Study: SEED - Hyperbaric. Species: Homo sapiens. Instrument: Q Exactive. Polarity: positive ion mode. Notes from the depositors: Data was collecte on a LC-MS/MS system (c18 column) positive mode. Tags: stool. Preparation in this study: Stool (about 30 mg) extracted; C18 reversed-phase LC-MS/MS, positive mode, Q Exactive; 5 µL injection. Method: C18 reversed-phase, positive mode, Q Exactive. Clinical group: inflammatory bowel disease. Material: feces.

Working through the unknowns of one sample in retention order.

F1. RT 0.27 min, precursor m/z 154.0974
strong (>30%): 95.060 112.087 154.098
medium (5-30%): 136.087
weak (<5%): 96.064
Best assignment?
[M+H]+ of C7H11N3O; best candidate, uncertain: N-Acetylhistamine, CC(=O)NCCc1c[nH]cn1. Estimated probability 0.58.
Annotated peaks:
- m/z 154.098 C7H12N3O+ precursor
- m/z 136.087 C7H10N3+ loss of H2O
- m/z 112.087 C5H10N3+ loss of C2H2O
- m/z 95.060 C5H7N2+ loss of C2H5NO
Possible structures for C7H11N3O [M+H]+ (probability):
- N-Acetylhistamine, CC(=O)NCCc1c[nH]cn1 0.58
- not listed 0.42

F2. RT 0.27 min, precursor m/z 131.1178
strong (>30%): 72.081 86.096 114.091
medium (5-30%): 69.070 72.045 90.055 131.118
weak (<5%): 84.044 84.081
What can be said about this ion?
The ion is C6H15N2O+. This scan alone may not settle the call. Estimated probability 0.98.
Annotated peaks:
- m/z 131.118 C6H15N2O+ precursor
- m/z 114.091 C6H12NO+ loss of NH3
- m/z 86.096 C5H12N+ loss of CH3NO
- m/z 72.081 C4H10N+ loss of C2H5NO
- m/z 72.045 C3H6NO+ loss of C3H9N
- m/z 69.070 C5H9+ loss of CH6N2O
Possible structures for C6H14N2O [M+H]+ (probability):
- N-acetylputrescine, CC(=O)NCCCCN 0.16
- N-(5-aminopentyl)formamide, NCCCCCNC=O 0.03
- not listed 0.81

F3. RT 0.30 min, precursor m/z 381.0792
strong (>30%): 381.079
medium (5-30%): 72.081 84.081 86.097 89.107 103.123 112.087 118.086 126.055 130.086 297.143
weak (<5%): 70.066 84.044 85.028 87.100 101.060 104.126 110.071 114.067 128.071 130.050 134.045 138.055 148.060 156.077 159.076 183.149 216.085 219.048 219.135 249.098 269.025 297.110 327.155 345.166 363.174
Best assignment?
Low-mass fragments fit 159.076 C6H11N2O3+, 156.077 C6H10N3O2+, 130.086 C6H12NO2+, 130.050 C5H8NO3+, 128.071 C6H10NO2+, 126.055 C6H8NO2+, 118.086 C5H12NO2+, 112.087 C5H10N3+, 110.071 C5H8N3+, 103.123 C5H15N2+, 101.060 C5H9O2+, 89.107 C4H13N2+, 86.097 C5H12N+, 85.028 C4H5O2+, 84.081 C5H10N+, 84.044 C4H6NO+, 72.081 C4H10N+, 70.066 C4H8N+.

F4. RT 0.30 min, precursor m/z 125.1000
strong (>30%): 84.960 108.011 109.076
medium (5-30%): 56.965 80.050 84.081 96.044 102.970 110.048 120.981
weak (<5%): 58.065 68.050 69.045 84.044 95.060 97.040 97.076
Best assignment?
No confident match or formula.

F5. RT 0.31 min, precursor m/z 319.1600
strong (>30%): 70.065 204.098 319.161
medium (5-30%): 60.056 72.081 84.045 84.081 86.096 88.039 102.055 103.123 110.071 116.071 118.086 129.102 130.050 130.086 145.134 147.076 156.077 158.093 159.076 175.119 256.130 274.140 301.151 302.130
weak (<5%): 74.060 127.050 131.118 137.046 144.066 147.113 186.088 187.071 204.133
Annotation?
Mass differences fit CH3NO to 274.140. Ranked ion formulas (unconfirmed): C12H23N4O6+ (score 0.80, explains 96%). The first would be C12H22N4O6 as [M+H]+. If C12H23N4O6+: fragment formulas: 301.151 C12H21N4O5+, 274.140 C11H20N3O5+, 256.130 C11H18N3O4+, 204.098 C7H14N3O4+, 187.071 C7H11N2O4+, 186.088 C7H12N3O3+, 175.119 C6H15N4O2+, 159.076 C6H11N2O3+, 158.093 C6H12N3O2+, 156.077 C6H10N3O2+, 147.113 C6H15N2O2+, 147.076 C5H11N2O3+, 145.134 C7H17N2O+, 144.066 C6H10NO3+, 137.046 C5H5N4O+, 131.118 C6H15N2O+, 130.086 C6H12NO2+, 130.050 C5H8NO3+, 129.102 C6H13N2O+, 127.050 C5H7N2O2+, 118.086 C5H12NO2+, 116.071 C5H10NO2+, 110.071 C5H8N3+, 103.123 C5H15N2+, 102.055 C4H8NO2+, 88.039 C3H6NO2+, 86.096 C5H12N+, 84.081 C5H10N+, 84.045 C4H6NO+, 74.060 C3H8NO+, 72.081 C4H10N+, 70.065 C4H8N+.

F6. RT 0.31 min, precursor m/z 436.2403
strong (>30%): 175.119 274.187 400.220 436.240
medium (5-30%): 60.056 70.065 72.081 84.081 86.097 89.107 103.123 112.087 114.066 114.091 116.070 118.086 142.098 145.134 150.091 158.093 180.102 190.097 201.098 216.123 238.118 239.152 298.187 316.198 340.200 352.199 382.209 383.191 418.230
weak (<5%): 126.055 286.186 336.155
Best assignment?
Ion C17H34N5O8+, likely [M+H]+ of C17H33N5O8; structure open. Estimated probability 0.88.
Annotated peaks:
- m/z 436.240 C17H34N5O8+ precursor
- m/z 418.230 C17H32N5O7+ loss of H2O
- m/z 400.220 C17H30N5O6+ loss of 2 H2O
- m/z 382.209 C17H28N5O5+ loss of 3 H2O
- m/z 352.199 C16H26N5O4+ loss of CH8O4
- m/z 336.155 C16H22N3O5+
- m/z 316.198 C13H26N5O4+
- m/z 286.186 C12H24N5O3+
- m/z 274.187 C11H24N5O3+
- m/z 238.118 C11H16N3O3+
- m/z 216.123 C10H18NO4+
- m/z 201.098 C7H13N4O3+
- m/z 190.097 C10H12N3O+
- m/z 180.102 C10H14NO2+
- m/z 175.119 C6H15N4O2+
- m/z 158.093 C6H12N3O2+
- m/z 150.091 C9H12NO+
- m/z 145.134 C7H17N2O+
- m/z 142.098 C6H12N3O+
- m/z 126.055 C6H8NO2+
- m/z 118.086 C5H12NO2+
- m/z 116.070 C5H10NO2+
- m/z 114.066 C4H8N3O+
- m/z 112.087 C5H10N3+
- m/z 103.123 C5H15N2+
- m/z 89.107 C4H13N2+
- m/z 86.097 C5H12N+
- m/z 84.081 C5H10N+
- m/z 72.081 C4H10N+
- m/z 70.065 C4H8N+

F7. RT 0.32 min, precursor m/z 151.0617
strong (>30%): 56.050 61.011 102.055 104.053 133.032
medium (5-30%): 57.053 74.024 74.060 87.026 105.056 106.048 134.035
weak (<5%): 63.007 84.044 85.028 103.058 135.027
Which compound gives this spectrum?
Tentative composition C6H7N4O+. Some main peaks are unassigned, so the spectrum may be mixed.

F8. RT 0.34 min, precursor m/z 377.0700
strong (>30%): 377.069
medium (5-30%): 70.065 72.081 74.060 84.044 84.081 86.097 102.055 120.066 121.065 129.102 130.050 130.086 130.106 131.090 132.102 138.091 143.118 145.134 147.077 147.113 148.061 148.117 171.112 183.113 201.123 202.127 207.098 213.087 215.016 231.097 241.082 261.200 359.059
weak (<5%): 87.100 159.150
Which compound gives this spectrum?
Mass differences fit C6H10O5 to 215.016. Low-mass fragments fit 159.150 C8H19N2O+, 148.061 C5H10NO4+, 147.113 C6H15N2O2+, 147.077 C5H11N2O3+, 145.134 C7H17N2O+, 143.118 C7H15N2O+, 138.091 C8H12NO+, 132.102 C6H14NO2+, 130.086 C6H12NO2+, 130.050 C5H8NO3+, 129.102 C6H13N2O+, 121.065 C8H9O+, 120.066 C4H10NO3+, 102.055 C4H8NO2+, 86.097 C5H12N+, 84.081 C5H10N+, 84.044 C4H6NO+, 74.060 C3H8NO+, 72.081 C4H10N+, 70.065 C4H8N+.

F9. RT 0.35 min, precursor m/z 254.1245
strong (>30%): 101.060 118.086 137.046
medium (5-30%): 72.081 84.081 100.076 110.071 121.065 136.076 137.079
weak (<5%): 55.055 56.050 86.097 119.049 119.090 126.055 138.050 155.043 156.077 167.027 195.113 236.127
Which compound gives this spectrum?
[M+NH4]+ of C10H12N4O3; best candidate, uncertain: Didanosine, O=c1nc[nH]c2c1ncn2C1CCC(CO)O1. This scan alone may not settle the call. Estimated probability 0.60.
Annotated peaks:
- m/z 137.046 C5H5N4O+
- m/z 136.076 C8H10NO+
- m/z 118.086 C5H12NO2+
- m/z 110.071 C5H8N3+
- m/z 101.060 C5H9O2+
- m/z 100.076 C5H10NO+
- m/z 84.081 C5H10N+
- m/z 72.081 C4H10N+
Possible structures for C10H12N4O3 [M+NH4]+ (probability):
- Didanosine, O=c1nc[nH]c2c1ncn2C1CCC(CO)O1 0.60
- not listed 0.40

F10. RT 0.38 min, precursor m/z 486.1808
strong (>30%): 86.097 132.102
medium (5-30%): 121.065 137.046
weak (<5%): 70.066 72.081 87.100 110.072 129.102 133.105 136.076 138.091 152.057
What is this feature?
Low-mass fragments fit 137.046 C5H5N4O+, 132.102 C6H14NO2+, 121.065 C8H9O+, 86.097 C5H12N+.

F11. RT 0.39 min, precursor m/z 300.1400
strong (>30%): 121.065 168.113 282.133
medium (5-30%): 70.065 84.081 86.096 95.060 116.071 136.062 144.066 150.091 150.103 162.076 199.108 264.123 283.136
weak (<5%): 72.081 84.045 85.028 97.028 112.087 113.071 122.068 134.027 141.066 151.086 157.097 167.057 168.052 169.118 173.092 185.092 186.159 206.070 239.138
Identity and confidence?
Low-mass fragments fit 162.076 C6H12NO4+, 150.091 C9H12NO+, 144.066 C6H10NO3+, 136.062 C5H6N5+, 121.065 C8H9O+, 116.071 C5H10NO2+, 95.060 C5H7N2+, 86.096 C5H12N+, 84.081 C5H10N+, 70.065 C4H8N+.

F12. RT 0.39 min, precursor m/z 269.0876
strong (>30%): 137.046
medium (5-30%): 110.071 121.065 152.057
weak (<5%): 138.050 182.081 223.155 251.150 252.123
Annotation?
[M+H]+ of C10H12N4O5, probably Inosine, O=c1nc[nH]c2c1ncn2C1OC(CO)C(O)C1O. Estimated probability 0.82.
Annotated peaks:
- m/z 137.046 C5H5N4O+ (piece *n1cnc2c(=O)nc[nH]c21)
- m/z 121.065 C8H9O+
- m/z 110.071 C5H8N3+
Possible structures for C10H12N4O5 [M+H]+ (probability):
- Inosine, O=c1nc[nH]c2c1ncn2C1OC(CO)C(O)C1O 0.82
- not listed 0.18

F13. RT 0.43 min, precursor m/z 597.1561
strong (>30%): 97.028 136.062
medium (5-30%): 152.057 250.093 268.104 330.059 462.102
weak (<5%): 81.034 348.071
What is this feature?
Tentatively Nc1ncnc2c1ncn2C1OC(COP(=O)(O)OC2C(CO)OC(n3cnc4c(N)ncnc43)C2O)C(O)C1O or a related isomer (C20H25N10O10P, [M+H]+). Estimated probability 0.52.
Annotated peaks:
- m/z 152.057 C5H6N5O+
- m/z 136.062 C5H6N5+
- m/z 97.028 C5H5O2+
- m/z 81.034 C5H5O+
Possible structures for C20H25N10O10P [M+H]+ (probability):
- Nc1ncnc2c1ncn2C1OC(COP(=O)(O)OC2C(CO)OC(n3cnc4c(N)ncnc43)C2O)C(O)C1O 0.32
- Nc1ncnc2c1ncn2C1OC(COP(=O)(O)OC2C(O)C(CO)OC2n2cnc3c(N)ncnc32)C(O)C1O 0.10
- Nc1ncnc2c1ncn2C1OC(COP(=O)(O)OCC2OC(n3cnc4c(N)ncnc43)C(O)C2O)C(O)C1O 0.04
- COC1OC(n2cnc3c(N)ncnc32)C(O)C1OP(=O)(O)OCC1OC(n2cnc3c(N)ncnc32)C(O)C1O 0.04
- not listed 0.50

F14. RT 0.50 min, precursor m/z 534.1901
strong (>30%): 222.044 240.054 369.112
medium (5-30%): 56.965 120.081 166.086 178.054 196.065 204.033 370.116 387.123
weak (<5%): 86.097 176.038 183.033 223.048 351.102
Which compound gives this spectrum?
Low-mass fragments fit 120.081 C8H10N+. Ranked ion formulas (unconfirmed): C25H32N3O8S+ (score 0.22, explains 94%).

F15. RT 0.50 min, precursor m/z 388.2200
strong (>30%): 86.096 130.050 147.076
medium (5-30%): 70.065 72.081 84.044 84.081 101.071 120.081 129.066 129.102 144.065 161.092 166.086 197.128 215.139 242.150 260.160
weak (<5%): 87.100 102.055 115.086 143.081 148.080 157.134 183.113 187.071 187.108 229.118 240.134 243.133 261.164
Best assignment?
Tentatively Gln-Leu-Gln, CC(C)CC(NC(=O)C(N)CCC(N)=O)C(=O)NC(CCC(N)=O)C(=O)O or a related isomer (C16H29N5O6, [M+H]+). Estimated probability 0.50.
Annotated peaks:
- m/z 260.160 C11H22N3O4+
- m/z 243.133 C11H19N2O4+
- m/z 242.150 C11H20N3O3+
- m/z 215.139 C10H19N2O3+
- m/z 197.128 C10H17N2O2+
- m/z 166.086 C9H12NO2+
- m/z 161.092 C6H13N2O3+
- m/z 147.076 C5H11N2O3+
- m/z 144.065 C6H10NO3+
- m/z 130.050 C5H8NO3+
- m/z 129.102 C6H13N2O+
- m/z 129.066 C5H9N2O2+
- m/z 120.081 C8H10N+
- m/z 102.055 C4H8NO2+
- m/z 101.071 C4H9N2O+
- m/z 86.096 C5H12N+
- m/z 84.081 C5H10N+
- m/z 84.044 C4H6NO+
- m/z 72.081 C4H10N+
- m/z 70.065 C4H8N+
Possible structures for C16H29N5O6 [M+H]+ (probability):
- Gln-Leu-Gln, CC(C)CC(NC(=O)C(N)CCC(N)=O)C(=O)NC(CCC(N)=O)C(=O)O 0.14
- not listed 0.86
